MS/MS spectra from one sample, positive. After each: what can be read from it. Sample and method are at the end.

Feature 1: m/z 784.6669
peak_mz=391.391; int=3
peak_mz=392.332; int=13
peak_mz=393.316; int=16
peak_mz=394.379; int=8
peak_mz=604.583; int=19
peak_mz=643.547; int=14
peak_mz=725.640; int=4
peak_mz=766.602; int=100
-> Tentative composition C46H90NO8+. Much of the strong signal is not assigned to this ion. Observed at 23.7 min.

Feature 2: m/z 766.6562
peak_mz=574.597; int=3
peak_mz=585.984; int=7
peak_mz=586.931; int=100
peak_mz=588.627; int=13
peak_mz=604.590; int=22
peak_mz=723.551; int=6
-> The ion is C46H88NO7+. This scan alone may not settle the call. Much of the strong signal is not assigned to this ion. Observed at 23.7 min.

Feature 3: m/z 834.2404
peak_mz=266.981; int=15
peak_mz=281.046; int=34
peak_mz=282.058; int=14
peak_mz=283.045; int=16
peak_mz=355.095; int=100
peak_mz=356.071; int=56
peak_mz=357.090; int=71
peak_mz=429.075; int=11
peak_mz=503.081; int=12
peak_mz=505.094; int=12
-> Likely siloxane background ion. This scan alone may not settle the call. Confidence 0.93. Observed at 23.7 min.

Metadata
Organism: Homo sapiens
MS platform: LTQ Orbitrap Velos
Treatment: empty vector control (PLVX)
Strain: HEK293T
Material: cells
Time: 48 h
Study: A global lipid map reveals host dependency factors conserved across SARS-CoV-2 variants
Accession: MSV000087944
